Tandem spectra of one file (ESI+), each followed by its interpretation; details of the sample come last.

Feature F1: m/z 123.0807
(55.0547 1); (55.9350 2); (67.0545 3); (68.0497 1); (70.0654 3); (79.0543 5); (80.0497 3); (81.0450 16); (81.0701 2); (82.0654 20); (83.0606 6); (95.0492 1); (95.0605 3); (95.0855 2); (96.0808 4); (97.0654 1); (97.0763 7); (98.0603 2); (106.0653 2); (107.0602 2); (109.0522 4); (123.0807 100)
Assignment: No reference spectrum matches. No formula scored well. Low-mass fragments fit 107.0602 C6H7N2+, 97.0654 C6H9O+, 95.0855 C7H11+, 95.0605 C5H7N2+, 95.0492 C6H7O+, 83.0606 C4H7N2+, 82.0654 C5H8N+, 81.0701 C6H9+, 81.0450 C4H5N2+, 80.0497 C5H6N+, 79.0543 C6H7+, 68.0497 C4H6N+, 67.0545 C5H7+, 55.0547 C4H7+. Retention 0.6 min.

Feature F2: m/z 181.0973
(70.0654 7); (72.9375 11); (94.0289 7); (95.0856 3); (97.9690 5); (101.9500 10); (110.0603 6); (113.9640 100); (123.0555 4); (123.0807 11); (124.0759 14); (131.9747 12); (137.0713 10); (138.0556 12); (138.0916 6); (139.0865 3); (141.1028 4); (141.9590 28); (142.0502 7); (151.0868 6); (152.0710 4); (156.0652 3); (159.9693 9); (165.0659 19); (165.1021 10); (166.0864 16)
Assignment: Composition C9H13N2O2+; not identified further. A better scan would help confirm this. Much of the strong signal is not assigned to this ion. Retention 0.6 min.

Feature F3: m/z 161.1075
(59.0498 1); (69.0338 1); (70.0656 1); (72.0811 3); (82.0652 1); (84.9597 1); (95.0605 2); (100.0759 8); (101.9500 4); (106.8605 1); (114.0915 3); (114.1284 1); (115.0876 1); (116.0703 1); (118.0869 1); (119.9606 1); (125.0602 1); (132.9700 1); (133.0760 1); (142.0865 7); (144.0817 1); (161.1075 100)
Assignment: Composition C10H13N2+; not identified further. A better scan would help confirm this. Retention 0.7 min.

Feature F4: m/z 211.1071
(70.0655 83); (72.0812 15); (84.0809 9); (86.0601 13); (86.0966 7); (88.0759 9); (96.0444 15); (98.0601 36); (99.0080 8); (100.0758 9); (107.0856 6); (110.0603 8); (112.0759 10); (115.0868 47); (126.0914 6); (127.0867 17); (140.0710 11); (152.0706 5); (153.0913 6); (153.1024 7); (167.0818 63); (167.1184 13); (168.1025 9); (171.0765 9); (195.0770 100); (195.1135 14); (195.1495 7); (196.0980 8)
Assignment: Ion formula probably C10H15N2O3+. A better scan would help confirm this. Retention 0.6 min.
Assigned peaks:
  m/z 70.0655 C4H8N+
  m/z 72.0812 C4H10N+
  m/z 84.0809 C5H10N+
  m/z 86.0601 C4H8NO+
  m/z 86.0966 C5H12N+
  m/z 88.0759 C4H10NO+
  m/z 96.0444 C5H6NO+
  m/z 98.0601 C5H8NO+
  m/z 99.0080 C4H3O3+
  m/z 100.0758 C5H10NO+
  m/z 107.0856 C8H11+
  m/z 110.0603 C6H8NO+
  m/z 112.0759 C6H10NO+ (loss of C4H5NO2)
  m/z 115.0868 C5H11N2O+ (loss of C5H4O2)
  m/z 126.0914 C7H12NO+ (loss of C3H3NO2)
  m/z 127.0867 C6H11N2O+ (loss of C4H4O2)
  m/z 140.0710 C7H10NO2+ (loss of C3H5NO)
  m/z 152.0706 C8H10NO2+ (loss of C2H5NO)
  m/z 153.0913 C9H13O2+ (loss of CH2N2O)
  m/z 153.1024 C8H13N2O+ (loss of C2H2O2)
  m/z 167.0818 C8H11N2O2+ (loss of C2H4O)
  m/z 167.1184 C9H15N2O+ (loss of CO2)
  m/z 168.1025 C9H14NO2+ (loss of HNCO)
  m/z 171.0765 C7H11N2O3+ (loss of C3H4)
  m/z 195.0770 C9H11N2O3+ (loss of CH4)

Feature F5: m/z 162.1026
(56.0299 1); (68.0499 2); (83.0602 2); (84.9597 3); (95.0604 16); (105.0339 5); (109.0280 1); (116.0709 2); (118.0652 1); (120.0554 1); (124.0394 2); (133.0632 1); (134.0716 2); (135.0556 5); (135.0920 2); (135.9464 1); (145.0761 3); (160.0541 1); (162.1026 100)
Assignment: Likely formula C9H11N3 ([M+H]+, ion C9H12N3+). Retention 0.6 min.
Assigned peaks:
  m/z 68.0499 C4H6N+ (loss of C5H6N2)
  m/z 83.0602 C4H7N2+ (loss of C5H5N)
  m/z 95.0604 C5H7N2+ (loss of C4H5N)
  m/z 118.0652 C8H8N+ (loss of CH4N2)
  m/z 120.0554 C6H6N3+ (loss of C3H6)
  m/z 134.0716 C7H8N3+ (loss of C2H4)
  m/z 135.0920 C8H11N2+ (loss of HCN)
  m/z 145.0761 C9H9N2+ (loss of NH3)
  m/z 162.1026 C9H12N3+ (precursor)

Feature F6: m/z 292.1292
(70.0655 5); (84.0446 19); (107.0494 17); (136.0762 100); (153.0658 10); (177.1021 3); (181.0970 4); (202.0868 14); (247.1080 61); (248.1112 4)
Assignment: Ion formula probably C14H18N3O4+. Class: Carboxylic acids and derivatives. Retention 0.7 min.
Assigned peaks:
  m/z 70.0655 C4H8N+
  m/z 84.0446 C4H6NO+
  m/z 107.0494 C7H7O+
  m/z 136.0762 C8H10NO+
  m/z 153.0658 C7H9N2O2+
  m/z 202.0868 C12H12NO2+ (loss of C2H6N2O2)
  m/z 247.1080 C13H15N2O3+ (loss of CH3NO)

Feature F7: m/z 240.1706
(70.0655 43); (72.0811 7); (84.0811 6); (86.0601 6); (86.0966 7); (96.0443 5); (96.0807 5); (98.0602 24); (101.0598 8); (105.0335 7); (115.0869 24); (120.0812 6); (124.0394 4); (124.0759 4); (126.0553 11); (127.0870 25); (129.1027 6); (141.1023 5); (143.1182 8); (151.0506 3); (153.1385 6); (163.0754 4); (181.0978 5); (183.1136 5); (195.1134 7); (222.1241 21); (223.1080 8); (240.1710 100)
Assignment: Ion formula probably C12H22N3O2+. Retention 0.7 min.
Assigned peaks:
  m/z 70.0655 C4H8N+
  m/z 72.0811 C4H10N+
  m/z 84.0811 C5H10N+
  m/z 86.0601 C4H8NO+
  m/z 86.0966 C5H12N+
  m/z 96.0443 C5H6NO+
  m/z 96.0807 C6H10N+
  m/z 98.0602 C5H8NO+
  m/z 101.0598 C5H9O2+
  m/z 105.0335 C7H5O+
  m/z 115.0869 C5H11N2O+
  m/z 120.0812 C8H10N+
  m/z 124.0394 C6H6NO2+
  m/z 124.0759 C7H10NO+
  m/z 126.0553 C6H8NO2+
  m/z 127.0870 C6H11N2O+
  m/z 129.1027 C6H13N2O+
  m/z 141.1023 C7H13N2O+ (loss of C5H9NO)
  m/z 143.1182 C7H15N2O+ (loss of C5H7NO)
  m/z 153.1385 C9H17N2+ (loss of C3H5NO2)
  m/z 181.0978 C9H13N2O2+ (loss of C3H9N)
  m/z 183.1136 C9H15N2O2+ (loss of C3H7N)
  m/z 195.1134 C10H15N2O2+ (loss of C2H7N)
  m/z 240.1710 C12H22N3O2+ (precursor)

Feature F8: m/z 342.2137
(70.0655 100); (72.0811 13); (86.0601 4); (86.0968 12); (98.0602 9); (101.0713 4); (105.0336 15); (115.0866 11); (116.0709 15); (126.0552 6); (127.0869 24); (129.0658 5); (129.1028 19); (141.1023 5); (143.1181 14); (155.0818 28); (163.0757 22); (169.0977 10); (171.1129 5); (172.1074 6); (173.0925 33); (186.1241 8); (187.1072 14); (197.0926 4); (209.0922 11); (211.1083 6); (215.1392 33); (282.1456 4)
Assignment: Likely formula C15H27N5O4 ([M+H]+, ion C15H28N5O4+). Retention 0.7 min.
Assigned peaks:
  m/z 70.0655 C4H8N+
  m/z 72.0811 C4H10N+
  m/z 86.0968 C5H12N+
  m/z 98.0602 C5H8NO+
  m/z 105.0336 C7H5O+
  m/z 115.0866 C5H11N2O+
  m/z 116.0709 C5H10NO2+
  m/z 126.0552 C6H8NO2+
  m/z 127.0869 C6H11N2O+
  m/z 129.0658 C5H9N2O2+
  m/z 129.1028 C6H13N2O+
  m/z 141.1023 C7H13N2O+
  m/z 143.1181 C7H15N2O+
  m/z 155.0818 C7H11N2O2+
  m/z 163.0757 C10H11O2+
  m/z 169.0977 C8H13N2O2+
  m/z 171.1129 C8H15N2O2+
  m/z 173.0925 C7H13N2O3+
  m/z 186.1241 C8H16N3O2+
  m/z 187.1072 C8H15N2O3+
  m/z 209.0922 C10H13N2O3+
  m/z 211.1083 C10H15N2O3+
  m/z 215.1392 C10H19N2O3+
  m/z 282.1456 C13H20N3O4+ (loss of C2H8N2)

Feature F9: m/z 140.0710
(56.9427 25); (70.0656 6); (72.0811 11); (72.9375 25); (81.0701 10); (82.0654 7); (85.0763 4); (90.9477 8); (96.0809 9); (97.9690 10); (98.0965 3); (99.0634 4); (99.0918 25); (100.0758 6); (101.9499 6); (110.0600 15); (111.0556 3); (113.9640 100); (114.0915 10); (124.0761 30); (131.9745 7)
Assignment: Composition C7H10NO2+; not identified further. This ion alone may not settle the call. Much of the strong signal is not assigned to this ion. Retention 0.6 min.

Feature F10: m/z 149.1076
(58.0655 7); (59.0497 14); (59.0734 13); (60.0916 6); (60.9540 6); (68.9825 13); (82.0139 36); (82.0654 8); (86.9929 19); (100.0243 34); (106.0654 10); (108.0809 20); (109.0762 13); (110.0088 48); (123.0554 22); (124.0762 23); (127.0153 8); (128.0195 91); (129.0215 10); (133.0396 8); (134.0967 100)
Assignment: Composition C9H13N2+; not identified further. A better scan would help confirm this. Much of the strong signal is not assigned to this ion. Retention 0.7 min.

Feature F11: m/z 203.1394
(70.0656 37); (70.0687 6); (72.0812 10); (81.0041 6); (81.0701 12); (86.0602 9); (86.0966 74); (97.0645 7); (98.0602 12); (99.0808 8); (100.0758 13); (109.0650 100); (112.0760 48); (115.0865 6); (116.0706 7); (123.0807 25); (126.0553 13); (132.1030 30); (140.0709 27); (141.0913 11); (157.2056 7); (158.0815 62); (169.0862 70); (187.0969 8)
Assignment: Likely formula C9H18N2O3 ([M+H]+, ion C9H19N2O3+). Retention 0.7 min.
Assigned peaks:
  m/z 70.0656 C4H8N+
  m/z 72.0812 C4H10N+
  m/z 81.0701 C6H9+
  m/z 86.0602 C4H8NO+
  m/z 86.0966 C5H12N+
  m/z 97.0645 C6H9O+
  m/z 98.0602 C5H8NO+
  m/z 99.0808 C6H11O+
  m/z 100.0758 C5H10NO+
  m/z 109.0650 C7H9O+ (loss of C2H10N2O2)
  m/z 112.0760 C6H10NO+ (loss of C3H9NO2)
  m/z 115.0865 C5H11N2O+ (loss of C4H8O2)
  m/z 116.0706 C5H10NO2+ (loss of C4H9NO)
  m/z 126.0553 C6H8NO2+ (loss of C3H11NO)
  m/z 132.1030 C6H14NO2+ (loss of C3H5NO)
  m/z 140.0709 C7H10NO2+ (loss of C2H9NO)
  m/z 141.0913 C8H13O2+ (loss of CH6N2O)
  m/z 158.0815 C7H12NO3+ (loss of C2H7N)
Ranked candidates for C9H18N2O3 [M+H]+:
  Ala-Ile, CCC(C)C(NC(=O)C(C)N)C(=O)O 6%
  Ala-Leu, CC(C)CC(NC(=O)C(C)N)C(=O)O 4%
  something else 90%

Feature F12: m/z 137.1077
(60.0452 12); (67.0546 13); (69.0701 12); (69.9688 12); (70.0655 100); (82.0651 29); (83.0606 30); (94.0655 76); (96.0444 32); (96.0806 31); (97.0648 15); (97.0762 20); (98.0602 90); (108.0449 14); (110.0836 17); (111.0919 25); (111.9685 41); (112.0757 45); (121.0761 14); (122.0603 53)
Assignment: Ion formula probably C8H13N2+. Retention 0.6 min.
Assigned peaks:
  m/z 67.0546 C5H7+ (loss of C3H6N2)
  m/z 69.0701 C5H9+ (loss of C3H4N2)
  m/z 70.0655 C4H8N+ (loss of C4H5N)
  m/z 82.0651 C5H8N+ (loss of C3H5N)
  m/z 83.0606 C4H7N2+ (loss of C4H6)
  m/z 94.0655 C6H8N+ (loss of C2H5N)
  m/z 96.0806 C6H10N+ (loss of C2H3N)
  m/z 97.0762 C5H9N2+ (loss of C3H4)
  m/z 111.0919 C6H11N2+ (loss of C2H2)
  m/z 121.0761 C7H9N2+ (loss of CH4)

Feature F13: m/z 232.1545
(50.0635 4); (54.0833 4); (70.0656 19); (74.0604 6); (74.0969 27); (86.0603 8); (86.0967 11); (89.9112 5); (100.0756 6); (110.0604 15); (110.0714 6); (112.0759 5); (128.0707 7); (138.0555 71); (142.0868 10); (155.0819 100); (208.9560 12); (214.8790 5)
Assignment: Composition C11H22NO4+; not identified further. A better scan would help confirm this. Much of the strong signal is not assigned to this ion. Retention 0.6 min.

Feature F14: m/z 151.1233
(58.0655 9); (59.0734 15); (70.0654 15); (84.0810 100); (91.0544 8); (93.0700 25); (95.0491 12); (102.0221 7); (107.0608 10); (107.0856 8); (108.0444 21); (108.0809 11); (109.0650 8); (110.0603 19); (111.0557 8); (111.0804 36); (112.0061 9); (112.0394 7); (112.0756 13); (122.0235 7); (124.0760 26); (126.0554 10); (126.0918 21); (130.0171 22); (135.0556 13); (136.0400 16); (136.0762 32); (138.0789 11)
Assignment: Ion formula probably C9H15N2+. Much of the strong signal is not assigned to this ion. Retention 0.7 min.

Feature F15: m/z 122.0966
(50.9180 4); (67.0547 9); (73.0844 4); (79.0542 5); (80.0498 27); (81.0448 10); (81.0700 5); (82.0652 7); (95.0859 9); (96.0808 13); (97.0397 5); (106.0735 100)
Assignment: Likely formula C8H11N ([M+H]+, ion C8H12N+). Much of the strong signal is not assigned to this ion. Retention 0.7 min.

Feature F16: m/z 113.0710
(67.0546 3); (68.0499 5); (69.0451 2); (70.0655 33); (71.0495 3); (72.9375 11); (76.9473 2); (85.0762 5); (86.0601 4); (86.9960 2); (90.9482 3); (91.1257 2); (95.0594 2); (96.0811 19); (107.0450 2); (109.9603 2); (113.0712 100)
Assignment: Likely formula C5H8N2O ([M+H]+, ion C5H9N2O+). Retention 0.7 min.
Assigned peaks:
  m/z 68.0499 C4H6N+ (loss of CH3NO)
  m/z 69.0451 C3H5N2+ (loss of C2H4O)
  m/z 70.0655 C4H8N+ (loss of HNCO)
  m/z 71.0495 C4H7O+ (loss of CH2N2)
  m/z 85.0762 C4H9N2+ (loss of CO)
  m/z 86.0601 C4H8NO+ (loss of HCN)
  m/z 113.0712 C5H9N2O+ (precursor)

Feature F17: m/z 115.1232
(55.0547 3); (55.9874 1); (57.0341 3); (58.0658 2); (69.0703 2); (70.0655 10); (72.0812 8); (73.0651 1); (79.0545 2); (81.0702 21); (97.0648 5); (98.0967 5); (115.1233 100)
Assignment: Likely formula C6H14N2 ([M+H]+, ion C6H15N2+). Retention 0.7 min.

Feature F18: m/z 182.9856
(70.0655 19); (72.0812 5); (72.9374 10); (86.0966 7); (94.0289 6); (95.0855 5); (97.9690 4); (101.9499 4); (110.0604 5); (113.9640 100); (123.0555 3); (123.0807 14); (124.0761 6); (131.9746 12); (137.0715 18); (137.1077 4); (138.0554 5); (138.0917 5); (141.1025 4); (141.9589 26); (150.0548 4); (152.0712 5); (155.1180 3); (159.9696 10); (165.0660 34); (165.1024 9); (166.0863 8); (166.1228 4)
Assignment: Probably not a sample metabolite as such: iron adduct ion, FeC5H7N2O2+. Retention 0.7 min.

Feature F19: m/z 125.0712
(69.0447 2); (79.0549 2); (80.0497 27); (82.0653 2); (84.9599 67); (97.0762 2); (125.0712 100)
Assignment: Ion formula probably C6H9N2O+. Retention 0.7 min.

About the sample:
Organism: Homo sapiens
Instrument: Q Exactive
Sample: treatment: peroxymonosulfate bleaching; method: C18 LC-MS/MS positive mode DDA, Q Exactive; material: tooth crown (enamel and dentin)
Data set: phase 3 300 human teeth samples
